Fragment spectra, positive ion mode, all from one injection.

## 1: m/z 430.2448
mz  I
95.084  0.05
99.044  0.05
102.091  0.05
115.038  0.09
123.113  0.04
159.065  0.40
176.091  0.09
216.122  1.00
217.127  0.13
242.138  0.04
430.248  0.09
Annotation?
[M+H]+ of C21H35NO8, probably COC(=O)CCC(=O)OCCN1C(C)(C)CC(OC(=O)CCC(=O)OC)CC1(C)C. Class: Carboxylic acids and derivatives. It comes off at 3.4 min.
Candidates for C21H35NO8 [M+H]+, with the chance of each: COC(=O)CCC(=O)OCCN1C(C)(C)CC(OC(=O)CCC(=O)OC)CC1(C)C (78%) | none of these (22%)
Annotated peaks: 95.084 C7H11+ | 99.044 C5H7O2+ | 102.091 C5H12NO+ | 115.038 C5H7O3+ (*C(=O)CCC(=O)OC) | 159.065 C7H11O4+ (*CCOC(=O)CCC(=O)OC) | 176.091 C7H14NO4+ | 216.122 C10H18NO4+ | 430.248 C21H36NO8+ precursor

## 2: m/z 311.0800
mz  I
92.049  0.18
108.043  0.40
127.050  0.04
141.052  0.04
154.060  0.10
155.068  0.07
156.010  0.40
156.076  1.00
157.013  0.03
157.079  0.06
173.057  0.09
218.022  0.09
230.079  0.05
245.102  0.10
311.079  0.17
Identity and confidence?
[M+H]+ of C12H14N4O4S, probably Sulfadimethoxine, COc1cc(NS(=O)(=O)c2ccc(N)cc2)nc(OC)n1. It comes off at 3.9 min.
Candidates for C12H14N4O4S [M+H]+, with the chance of each: Sulfadimethoxine, COc1cc(NS(=O)(=O)c2ccc(N)cc2)nc(OC)n1 (79%) | sulphamoprine, COc1cc(OC)nc(NS(=O)(=O)c2ccc(N)cc2)n1 (9%) | Sulfadoxine, COc1ncnc(NS(=O)(=O)c2ccc(N)cc2)c1OC (5%) | none of these (7%)
Annotated peaks: 92.049 C6H6N+ (*c1ccc(N)cc1) | 108.043 C6H6NO+ | 127.050 C5H7N2O2+ | 154.060 C6H8N3O2+ (*Nc1cc(OC)nc(OC)n1) | 156.076 C6H10N3O2+ (*Nc1cc(OC)nc(OC)n1) | 173.057 C6H9N2O4+ | 245.102 C12H13N4O2+ | 311.079 C12H15N4O4S+ precursor

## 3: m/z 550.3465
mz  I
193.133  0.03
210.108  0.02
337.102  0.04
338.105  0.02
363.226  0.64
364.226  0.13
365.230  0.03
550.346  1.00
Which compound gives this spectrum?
Ion formula probably C27H49N3NaO7+. It comes off at 4.3 min.
Annotated peaks: 337.102 C13H18N2NaO7+ | 550.346 C27H49N3NaO7+ precursor

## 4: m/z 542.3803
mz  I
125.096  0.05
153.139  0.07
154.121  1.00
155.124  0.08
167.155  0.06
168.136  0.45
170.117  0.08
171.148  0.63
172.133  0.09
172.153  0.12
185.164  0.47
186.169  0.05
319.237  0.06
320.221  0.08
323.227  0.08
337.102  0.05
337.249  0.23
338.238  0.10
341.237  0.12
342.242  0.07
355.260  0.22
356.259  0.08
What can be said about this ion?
Ion formula probably C28H52N3O7+. It comes off at 4.5 min.
Annotated peaks: 125.096 C8H13O+ | 153.139 C9H17N2+ | 154.121 C9H16NO+ | 167.155 C10H19N2+ | 170.117 C9H16NO2+ | 171.148 C9H19N2O+ | 172.133 C9H18NO2+ | 185.164 C10H21N2O+ | 319.237 C19H31N2O2+ | 337.249 C19H33N2O3+ | 342.242 C17H32N3O4+ | 355.260 C19H35N2O4+ | 356.259 C18H34N3O4+

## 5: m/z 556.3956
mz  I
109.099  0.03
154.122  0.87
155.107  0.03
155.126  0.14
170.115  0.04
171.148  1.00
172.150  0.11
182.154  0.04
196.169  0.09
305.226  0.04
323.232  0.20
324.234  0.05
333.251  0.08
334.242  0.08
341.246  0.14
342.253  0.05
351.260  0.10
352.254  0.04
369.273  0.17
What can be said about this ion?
Ion C29H54N3O7+, likely [M+H]+ of C29H53N3O7; structure open. It comes off at 4.7 min.
Annotated peaks: 154.122 C9H16NO+ | 171.148 C9H19N2O+ | 196.169 C12H22NO+ | 323.232 C18H31N2O3+ | 334.242 C20H32NO3+ | 341.246 C18H33N2O4+ | 369.273 C20H37N2O4+

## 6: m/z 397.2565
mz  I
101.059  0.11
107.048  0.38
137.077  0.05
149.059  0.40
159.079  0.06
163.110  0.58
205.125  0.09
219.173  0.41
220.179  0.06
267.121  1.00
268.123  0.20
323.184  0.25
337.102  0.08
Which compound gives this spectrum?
Tentatively CC(C)(C)c1cc(CCC(=O)OCC(CO)(CO)CO)cc(C(C)(C)C)c1O (C22H36O6, [M+H]+). It comes off at 5.6 min.
Candidates for C22H36O6 [M+H]+, with the chance of each: CC(C)(C)c1cc(CCC(=O)OCC(CO)(CO)CO)cc(C(C)(C)C)c1O (69%) | CC(C)(C)c1cc(CCC(=O)C(O)C(CO)(CO)CO)cc(C(C)(C)C)c1O (3%) | none of these (28%)
Annotated peaks: 101.059 C5H9O2+ | 107.048 C7H7O+ | 149.059 C9H9O2+ | 159.079 C11H11O+ | 163.110 C11H15O+ | 219.173 C15H23O+ | 267.121 C14H19O5+ | 323.184 C18H27O5+

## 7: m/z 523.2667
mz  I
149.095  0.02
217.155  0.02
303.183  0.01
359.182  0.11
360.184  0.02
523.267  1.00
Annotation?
Tentatively CCCc1ccc(C2OC(C(O)CO)C3OC(c4ccc(CCOC)cc4)OC(CCC)C3O2)cc1 or a related isomer (C29H40O7, [M+Na]+). Another ion of the same compound would help confirm this. It comes off at 7.2 min.
Annotated peaks: 217.155 C13H22NaO+ | 303.183 C15H27O6+ | 523.267 C29H40NaO7+ precursor

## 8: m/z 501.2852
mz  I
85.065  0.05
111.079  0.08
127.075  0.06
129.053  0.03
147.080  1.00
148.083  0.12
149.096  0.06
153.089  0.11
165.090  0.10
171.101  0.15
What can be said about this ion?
Tentatively CCCc1ccc(C2OC(C(O)CO)C3OC(c4ccc(CCOC)cc4)OC(CCC)C3O2)cc1 or a related isomer (C29H40O7, [M+H]+). It comes off at 7.2 min.
Candidates for C29H40O7 [M+H]+, with the chance of each: CCCc1ccc(C2OC(C(O)CO)C3OC(c4ccc(CCCO)cc4)OC(CCC)C3O2)cc1 (in silico) (9%) | CCCc1ccc(C2OC(C(O)CO)C3OC(c4ccc(CCOC)cc4)OC(CCC)C3O2)cc1 (3%) | none of these (88%)
Annotated peaks: 85.065 C5H9O+ | 111.079 C7H11O+ | 127.075 C7H11O2+ | 147.080 C10H11O+ | 149.096 C10H13O+ | 165.090 C10H13O2+ | 171.101 C9H15O3+

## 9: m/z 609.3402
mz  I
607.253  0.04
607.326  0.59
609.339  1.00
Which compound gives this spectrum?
Ion formula probably C34H50NaO8+. This scan alone may not settle the call. It comes off at 7.5 min.

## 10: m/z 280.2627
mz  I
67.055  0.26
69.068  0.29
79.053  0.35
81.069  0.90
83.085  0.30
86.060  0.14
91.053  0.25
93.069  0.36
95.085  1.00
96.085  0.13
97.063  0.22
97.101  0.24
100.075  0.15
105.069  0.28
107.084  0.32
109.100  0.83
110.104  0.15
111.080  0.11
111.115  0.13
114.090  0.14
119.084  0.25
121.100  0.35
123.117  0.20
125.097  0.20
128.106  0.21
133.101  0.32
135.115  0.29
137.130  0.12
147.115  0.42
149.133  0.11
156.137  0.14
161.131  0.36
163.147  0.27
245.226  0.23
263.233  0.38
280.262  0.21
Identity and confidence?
Probably FA 18:2 amide, C18H33NO, as [M+H]+. It comes off at 7.6 min.
Annotated peaks: 67.055 C5H7+ | 79.053 C6H7+ | 81.069 C6H9+ | 83.085 C6H11+ | 86.060 C4H8NO+ | 91.053 C7H7+ | 93.069 C7H9+ | 95.085 C7H11+ | 97.101 C7H13+ | 100.075 C5H10NO+ | 105.069 C8H9+ | 107.084 C8H11+ | 109.100 C8H13+ | 111.080 C7H11O+ | 111.115 C8H15+ | 114.090 C6H12NO+ | 119.084 C9H11+ | 121.100 C9H13+ | 123.117 C9H15+ | 125.097 C8H13O+ | 128.106 C7H14NO+ | 133.101 C10H13+ | 147.115 C11H15+ | 149.133 C11H17+ | 156.137 C9H18NO+ | 163.147 C12H19+ | 245.226 C18H29+ | 280.262 C18H34NO+ precursor

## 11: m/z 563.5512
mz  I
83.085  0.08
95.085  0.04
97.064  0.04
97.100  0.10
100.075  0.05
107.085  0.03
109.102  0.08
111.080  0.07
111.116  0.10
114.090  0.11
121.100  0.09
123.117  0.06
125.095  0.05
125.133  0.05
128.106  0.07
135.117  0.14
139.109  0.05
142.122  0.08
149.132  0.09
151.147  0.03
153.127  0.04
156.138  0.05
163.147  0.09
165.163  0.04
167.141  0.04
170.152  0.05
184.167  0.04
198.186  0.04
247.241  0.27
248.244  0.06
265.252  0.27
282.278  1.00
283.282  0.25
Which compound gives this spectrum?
Probably FA 18:1 amide, C18H35NO, as [2M+H]+. Another ion of the same compound would help confirm this. It comes off at 8.0 min.
Annotated peaks: 83.085 C6H11+ | 97.100 C7H13+ | 100.075 C5H10NO+ | 109.102 C8H13+ | 111.080 C7H11O+ | 111.116 C8H15+ | 114.090 C6H12NO+ | 121.100 C9H13+ | 123.117 C9H15+ | 125.095 C8H13O+ | 125.133 C9H17+ | 128.106 C7H14NO+ | 135.117 C10H15+ | 142.122 C8H16NO+ | 149.132 C11H17+ | 156.138 C9H18NO+ | 163.147 C12H19+ | 165.163 C12H21+ | 170.152 C10H20NO+ | 265.252 C18H33O+ | 282.278 C18H36NO+

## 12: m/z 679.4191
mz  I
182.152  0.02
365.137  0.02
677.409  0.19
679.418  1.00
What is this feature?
Ion formula probably C39H60NaO8+. This scan alone may not settle the call. It comes off at 8.2 min.

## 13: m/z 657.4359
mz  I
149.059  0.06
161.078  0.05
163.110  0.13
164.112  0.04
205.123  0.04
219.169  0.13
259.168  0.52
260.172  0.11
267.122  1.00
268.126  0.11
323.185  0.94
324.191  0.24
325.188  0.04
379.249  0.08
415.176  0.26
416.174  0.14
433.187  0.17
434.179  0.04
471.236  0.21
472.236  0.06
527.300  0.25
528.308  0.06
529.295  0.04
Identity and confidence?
Tentatively CC(C)(C)c1cc(CCC(=O)OCC(CO)(CO)COC(=O)CCc2cc(C(C)(C)C)c(O)c(C(C)(C)C)c2)cc(C(C)(C)C)c1O (C39H60O8, [M+H]+). It comes off at 8.2 min.
Candidates for C39H60O8 [M+H]+, with the chance of each: CC(C)(C)c1cc(CCC(=O)OCC(CO)(CO)COC(=O)CCc2cc(C(C)(C)C)c(O)c(C(C)(C)C)c2)cc(C(C)(C)C)c1O (64%) | CC(C)(C)c1cc(CCC(=O)OCC(C)(COC(=O)CCc2cc(C(C)(C)C)c(O)c(C(C)(C)C)c2)C(O)O)cc(C(C)(C)C)c1O (7%) | none of these (29%)
Annotated peaks: 149.059 C9H9O2+ | 163.110 C11H15O+ | 259.168 C17H23O2+ | 267.122 C14H19O5+ | 323.185 C18H27O5+ | 379.249 C22H35O5+ | 415.176 C23H27O7+ | 433.187 C23H29O8+ | 471.236 C27H35O7+ | 527.300 C31H43O7+

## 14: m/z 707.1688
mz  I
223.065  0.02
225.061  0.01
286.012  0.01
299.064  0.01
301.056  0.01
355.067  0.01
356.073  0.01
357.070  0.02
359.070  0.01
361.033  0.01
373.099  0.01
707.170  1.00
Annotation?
Likely siloxane background ion. This scan alone may not settle the call. It comes off at 9.6 min.

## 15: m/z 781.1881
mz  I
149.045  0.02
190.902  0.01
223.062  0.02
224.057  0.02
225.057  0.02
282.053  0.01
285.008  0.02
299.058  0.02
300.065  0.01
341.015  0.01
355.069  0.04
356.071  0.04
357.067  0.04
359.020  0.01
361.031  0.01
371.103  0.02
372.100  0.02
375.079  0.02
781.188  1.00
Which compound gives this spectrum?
Likely siloxane background ion. This scan alone may not settle the call. It comes off at 10.1 min.

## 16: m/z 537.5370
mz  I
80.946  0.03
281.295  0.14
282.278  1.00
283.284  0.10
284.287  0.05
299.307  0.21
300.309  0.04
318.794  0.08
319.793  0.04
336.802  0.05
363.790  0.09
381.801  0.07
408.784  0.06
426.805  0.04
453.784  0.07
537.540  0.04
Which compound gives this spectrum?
Tentatively N-[2-(hexadecanoylamino)ethyl]hexadecanamide, CCCCCCCCCCCCCCCC(=O)NCCNC(=O)CCCCCCCCCCCCCCC or a related isomer (C34H68N2O2, [M+H]+). It comes off at 11.4 min.
Candidates for C34H68N2O2 [M+H]+, with the chance of each: N-[2-(hexadecanoylamino)ethyl]hexadecanamide, CCCCCCCCCCCCCCCC(=O)NCCNC(=O)CCCCCCCCCCCCCCC (66%) | none of these (34%)
Annotated peaks: 281.295 C18H37N2+ | 282.278 C18H36NO+ | 299.307 C18H39N2O+ | 537.540 C34H69N2O2+ precursor

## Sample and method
Mass spectrometer: maXis
Run type: blank
Method: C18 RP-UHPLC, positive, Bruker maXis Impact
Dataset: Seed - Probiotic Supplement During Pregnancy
